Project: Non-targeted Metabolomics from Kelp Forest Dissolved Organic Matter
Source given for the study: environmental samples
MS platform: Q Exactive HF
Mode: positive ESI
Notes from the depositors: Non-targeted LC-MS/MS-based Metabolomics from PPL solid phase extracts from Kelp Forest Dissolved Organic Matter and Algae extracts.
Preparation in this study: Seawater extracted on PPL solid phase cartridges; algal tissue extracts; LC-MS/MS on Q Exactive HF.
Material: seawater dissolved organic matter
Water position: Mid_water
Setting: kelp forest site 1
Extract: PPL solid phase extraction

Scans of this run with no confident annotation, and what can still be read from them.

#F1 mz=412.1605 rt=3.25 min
57.070:67 C4H9+,74.097:1000 C4H12N+,169.102:47 C13H13+,201.091:55 C13H13O2+,243.102:43 C15H15O3+,302.143:43,320.114:49 C16H18NO6+ (loss of C3H8O3),362.126:52,376.100:44,377.122:43
Result: Best ion formula, uncertain: C19H26NO9+. (p = 0.52)

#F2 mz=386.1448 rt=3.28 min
57.071:115 C4H9+,74.097:1000 C4H12N+,102.055:66 C4H8NO2+,124.076:60 C7H10NO+,187.113:61 C13H15O+,217.087:52 C13H13O3+,231.102:51 C14H15O3+,248.092:57 C13H14NO4+,305.138:57,351.106:56
Result: Best ion formula, uncertain: C17H24NO9+. This scan alone may not settle the call. (p = 0.77)

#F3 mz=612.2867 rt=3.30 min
74.097:73 C4H12N+,82.066:48 C5H8N+,97.065:35,110.060:134 C6H8NO+,124.076:420 C7H10NO+,125.060:384 C7H9O2+,142.086:659 C7H12NO2+,166.086:49 C9H12NO2+,184.097:1000 C9H14NO3+,216.123:93 C10H18NO4+
Result: Best ion formula, uncertain: C26H46NO15+. This scan alone may not settle the call. (p = 0.76)

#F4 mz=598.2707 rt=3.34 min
74.097:234 C4H12N+,82.066:57 C5H8N+,98.060:73 C5H8NO+,110.060:123 C6H8NO+,111.044:198 C6H7O2+,128.071:539 C6H10NO2+,142.087:72 C7H12NO2+,170.081:1000 C8H12NO3+,184.096:80 C9H14NO3+,202.107:97 C9H16NO4+
Result: Best ion formula, uncertain: C25H44NO15+. (p = 0.80)

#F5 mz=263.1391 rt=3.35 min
147.081:115 C10H11O+,152.071:180 C8H10NO2+,175.075:142 C11H11O2+ (loss of C3H8N2O),189.090:154,203.107:140 C13H15O2+ (loss of CH4N2O),217.085:146,217.121:138,231.149:433,245.127:163,263.138:1000 precursor
Result: Best ion formula, uncertain: C14H19N2O3+. (p = 0.88)

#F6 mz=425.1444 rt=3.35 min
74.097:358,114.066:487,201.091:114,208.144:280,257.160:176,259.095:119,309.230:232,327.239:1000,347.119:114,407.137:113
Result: By mass alone: 114.066 C4H8N3O+. No confident formula. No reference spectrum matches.

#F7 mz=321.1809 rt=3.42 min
173.096:60 C12H13O+,187.075:60 C12H11O2+,201.090:87,215.105:87,229.133:130,261.120:63,261.159:80 C15H21N2O2+ (loss of C2H4O2),289.117:94,289.154:1000 C16H21N2O3+ (loss of CH4O),321.182:627 precursor
Result: Best ion formula, uncertain: C17H25N2O4+. This ion alone may not settle the call. (p = 0.59)

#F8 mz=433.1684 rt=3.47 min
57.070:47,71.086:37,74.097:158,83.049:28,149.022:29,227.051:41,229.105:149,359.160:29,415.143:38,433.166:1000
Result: By mass alone: 83.049 C5H7O+, 74.097 C4H12N+, 71.086 C5H11+, 57.070 C4H9+. No confident formula. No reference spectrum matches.

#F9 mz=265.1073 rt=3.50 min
131.085:218 C10H11+,159.081:309 C11H11O+,163.075:258 C10H11O2+,177.091:281 C11H13O2+ (loss of C3H4O3),191.068:232,205.049:302 C11H9O4+ (loss of C3H8O),205.087:266 C12H13O3+ (loss of C2H4O2),219.099:276,233.094:201,233.129:1000
Result: The ion is C14H17O5+. (p = 0.99)

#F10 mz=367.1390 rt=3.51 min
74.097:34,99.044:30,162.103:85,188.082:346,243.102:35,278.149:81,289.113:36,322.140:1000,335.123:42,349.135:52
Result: The ion is C18H23O8+. This scan alone may not settle the call.

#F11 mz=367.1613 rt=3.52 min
69.034:34,99.045:34,162.103:97 C9H12N3+,188.082:357 C10H10N3O+,278.150:96 C14H20N3O3+ (loss of C2H3NO3),289.112:35,322.140:1000 C15H20N3O5+ (loss of CH3NO),335.122:40,349.137:38,367.159:288 precursor
Result: Best ion formula, uncertain: C16H23N4O6+. (p = 0.76)

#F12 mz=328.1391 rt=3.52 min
74.097:1000 C4H12N+,135.080:140 C9H11O+,140.107:583 C8H14NO+,173.096:200 C12H13O+,190.122:168 C12H16NO+,201.091:175 C13H13O2+,222.112:188 C12H16NO3+,236.092:159 C12H14NO4+ (loss of C3H8O3),250.143:363 C14H20NO3+ (loss of CH2O4),268.154:163
Result: C15H22NO7+; most likely C15H21NO7 as [M+H]+. No structure assigned. (p = 0.83)

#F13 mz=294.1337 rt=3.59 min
150.091:809 C9H12NO+,192.101:361 C11H14NO2+,230.117:332 C14H16NO2+ (loss of CH2O2 + H2O),234.113:390 C13H16NO3+ (loss of C2H4O2),248.128:384 C14H18NO3+ (loss of CH2O2),258.113:604 C15H16NO3+ (loss of 2 H2O),262.108:568 C14H16NO4+ (loss of CH4O),276.122:1000,280.118:534 C14H18NO5+ (loss of CH2),294.134:971 precursor
Result: The ion is C15H20NO5+. (p = 1.00)

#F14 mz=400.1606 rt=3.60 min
57.071:109 C4H9+,74.097:1000 C4H12N+,83.050:39,95.050:40,110.060:40,117.055:44 C5H9O3+,201.092:48 C13H13O2+,259.096:39,287.094:37,319.118:46 C17H19O6+ (loss of CH7NO3)
Result: Best ion formula, uncertain: C18H26NO9+. This scan alone may not settle the call. (p = 0.79)

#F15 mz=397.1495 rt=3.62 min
69.034:181 C4H5O+,74.097:1000,173.096:167 C12H13O+,175.075:181 C11H11O2+,187.076:228 C12H11O2+,189.091:169 C12H13O2+,201.092:176 C13H13O2+,218.129:220,229.086:201 C14H13O3+,303.086:162
Result: Best ion formula, uncertain: C19H25O9+. (p = 0.59).
Candidates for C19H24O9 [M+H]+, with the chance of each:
0.29 CC(=O)OCC12C(C=C(C)C(=O)C1O)OC1C(O)C(OC(C)=O)C2(C)C12CO2
0.11 CC1=CC2OC3C(OC(=O)CCC(=O)O)CC(C)(C34CO4)C2(CO)C(O)C1=O
0.04 CC(=O)OCC12C(C=C(C)C(=O)C1O)OC1C(OC(C)=O)C(O)C2(C)C12CO2
0.04 CC(=O)OC1C(=O)C(C)=CC2OC3C(O)C(OC(C)=O)C(C)(C34CO4)C21CO
0.52 none of these

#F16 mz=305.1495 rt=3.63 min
132.084:82,157.101:62 C12H13+,159.080:62 C11H11O+,171.117:67 C13H15+,185.095:69,199.075:71 C13H11O2+,199.112:64 C14H15O+,245.082:64 C14H13O4+ (loss of C2H8N2),245.129:80 C14H17N2O2+ (loss of C2H4O2),305.150:1000 precursor
Result: Best ion formula, uncertain: C16H21N2O4+. The call may need more than this one scan. (p = 0.70).
Candidates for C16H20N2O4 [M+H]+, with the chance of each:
0.12 CC(=O)N1CCCC1C(=O)NC(Cc1ccccc1)C(=O)O
0.03 CC(=O)NC(Cc1ccccc1)C(=O)N1CCCC1C(=O)O
0.85 none of these

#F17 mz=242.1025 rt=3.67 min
122.060:68 C7H8NO+,136.075:58 C8H10NO+,138.054:50 C7H8NO2+,150.054:65,164.070:66,168.065:111 C8H10NO3+ (loss of C3H6O2),182.080:88,192.066:44 C10H10NO3+ (loss of CH6O2),210.076:617 C10H12NO4+ (loss of CH4O),242.102:1000 precursor
Result: C11H16NO5+; most likely C11H15NO5 as [M+H]+. No structure assigned. (p = 0.82)

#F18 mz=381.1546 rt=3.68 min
74.097:230,136.076:181,157.102:194 C12H13+,164.071:1000,196.097:341,201.091:188 C13H13O2+,243.102:196 C15H15O3+,289.114:201,349.141:241,363.155:175
Result: Best ion formula, uncertain: C19H25O8+. This ion alone may not settle the call. (p = 0.88)

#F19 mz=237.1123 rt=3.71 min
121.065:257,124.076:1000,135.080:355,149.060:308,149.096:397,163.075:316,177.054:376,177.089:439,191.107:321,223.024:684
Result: Precursor loses CH2O2 to 191.107. By mass alone: 149.096 C10H13O+, 135.080 C9H11O+, 121.065 C8H9O+. No confident formula. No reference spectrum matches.

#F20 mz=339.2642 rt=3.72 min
69.070:128 C5H9+,81.070:674 C6H9+,99.081:372 C6H11O+,109.065:595 C7H9O+,114.092:414 C6H12NO+,131.118:297 C6H15N2O+,141.091:1000 C8H13O2+,143.118:94 C7H15N2O+,271.202:127 C14H27N2O3+ (loss of C5H8),339.268:202 precursor
Result: Best ion formula, uncertain: C19H35N2O3+. (p = 0.72)

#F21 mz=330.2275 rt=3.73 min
57.071:73 C4H9+,74.097:1000 C4H12N+,93.070:37,109.065:34,119.085:39,145.101:36,218.125:66,235.095:54,249.111:31,295.116:55
Result: Best ion formula, uncertain: C17H32NO5+. (p = 0.78)

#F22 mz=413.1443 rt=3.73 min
74.097:1000,83.050:167 C5H7O+,173.096:161 C12H13O+,187.075:150 C12H11O2+,203.107:224 C13H15O2+,215.071:166 C13H11O3+,217.043:181,217.069:210,229.086:153 C14H13O3+,289.109:174
Result: Best ion formula, uncertain: C19H25O10+. (p = 0.78)

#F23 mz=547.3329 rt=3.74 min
59.050:31,74.097:225,87.045:126 C4H7O2+,89.060:1000 C4H9O2+ from *CCOCCO,109.066:39,123.044:37,133.086:363 C6H13O3+ from *CCOCCOCCO,220.250:70,220.273:62,508.879:34
Result: [M+H]+ of C24H50O13, probably dodecaethylene glycol, OCCOCCOCCOCCOCCOCCOCCOCCOCCOCCOCCOCCO. (p = 0.81).
Candidates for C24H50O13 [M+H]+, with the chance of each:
0.81 dodecaethylene glycol, OCCOCCOCCOCCOCCOCCOCCOCCOCCOCCOCCOCCO
0.19 none of these

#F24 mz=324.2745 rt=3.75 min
57.071:89 C4H9+,59.050:167 C3H7O+,74.097:1000,117.091:60 C6H13O2+,204.103:42,246.114:72,264.124:71,292.119:89,306.097:41,306.134:62
Result: Best ion formula, uncertain: C16H38NO5+. (p = 0.57)

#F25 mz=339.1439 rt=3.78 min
81.070:723 C6H9+,99.081:383 C6H11O+,109.065:698 C7H9O+,114.092:383,141.091:1000 C8H13O2+,173.096:308 C12H13O+,215.107:332 C14H15O2+,261.111:301,307.129:378,339.148:308 precursor
Result: C17H23O7+; most likely C17H22O7 as [M+H]+. No structure assigned. (p = 0.81)

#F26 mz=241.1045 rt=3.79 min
93.070:62 C7H9+,99.045:56 C5H7O2+,107.086:94 C8H11+,121.065:71 C8H9O+,125.096:115 C8H13O+,135.080:117 C9H11O+,163.075:84 C10H11O2+ (loss of H7NaO3),167.070:77 C9H11O3+ (loss of CH7NaO2),181.086:130 C10H13O3+ (loss of H5NaO2),241.105:1000 precursor
Result: C10H18NaO5+; most likely C10H18O5 as [M+Na]+. No structure assigned. This ion alone may not settle the call. (p = 0.87)

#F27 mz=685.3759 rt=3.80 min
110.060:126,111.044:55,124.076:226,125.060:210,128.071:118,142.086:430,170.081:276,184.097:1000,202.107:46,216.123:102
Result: By mass alone: 170.081 C8H12NO3+, 142.086 C7H12NO2+, 128.071 C6H10NO2+, 125.060 C7H9O2+, 124.076 C7H10NO+, 111.044 C6H7O2+, 110.060 C6H8NO+. Tentative formulas, best first: C30H57N2O15+, score 0.21. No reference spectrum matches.

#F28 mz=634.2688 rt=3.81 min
74.097:136 C4H12N+,142.087:23 C7H12NO2+,287.074:31 C10H16NaO8+,301.090:30 C11H18NaO8+,331.101:22 C12H20NaO9+,345.115:26,419.151:279,430.206:36 C18H33NNaO9+,433.168:322 C17H30NaO11+,634.268:1000 precursor
Result: C26H45NNaO15+; most likely C26H45NO15 as [M+Na]+. No structure assigned. This ion alone may not settle the call. (p = 0.72)

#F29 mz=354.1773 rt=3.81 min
59.050:148 C3H7O+,74.097:132 C4H12N+,75.045:132 C3H7O2+,87.045:200 C4H7O2+,103.040:94 C4H7O3+,147.065:295 C6H11O4+,208.119:400 C9H14N5O+,222.135:140 C10H16N5O+,250.130:293 C11H16N5O2+,354.177:1000 precursor
Result: Best ion formula, uncertain: C15H24N5O5+. (p = 0.53)

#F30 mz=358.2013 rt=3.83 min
57.070:29,74.097:247 C4H12N+,93.071:21,148.112:1000 C10H14N+,257.117:33,263.091:27,295.118:27,323.111:27,326.175:27,358.200:632 precursor
Result: Best ion formula, uncertain: C21H28NO4+. (p = 0.87)

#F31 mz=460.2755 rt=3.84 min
57.071:121 C4H9+,59.050:193 C3H7O+,74.097:1000,87.045:41 C4H7O2+,89.060:297 C4H9O2+,117.055:599 C5H9O3+,133.086:128 C6H13O3+,151.076:27,161.081:40,333.096:30
Result: Best ion formula, uncertain: C19H42NO11+. (p = 0.79)

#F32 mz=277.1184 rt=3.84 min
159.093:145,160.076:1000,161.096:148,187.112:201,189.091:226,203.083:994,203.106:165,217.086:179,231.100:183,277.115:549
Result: By mass alone: 161.096 C11H13O+. No confident formula. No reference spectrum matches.

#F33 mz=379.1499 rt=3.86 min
108.045:362 C6H6NO+,122.024:345 C6H4NO2+,150.055:199 C8H8NO2+,166.050:195 C8H8NO3+,182.045:823 C8H8NO4+,182.081:700 C9H12NO3+,196.061:1000 C9H10NO4+,255.102:163 C16H15O3+,319.125:189,347.122:314
Result: Best ion formula, uncertain: C18H23N2O7+. (p = 0.72)

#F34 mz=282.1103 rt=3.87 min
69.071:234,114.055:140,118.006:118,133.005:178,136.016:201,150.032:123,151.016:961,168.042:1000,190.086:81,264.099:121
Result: Reads as calcium adduct ion (CaC8H22N2O6+). (p = 0.60)
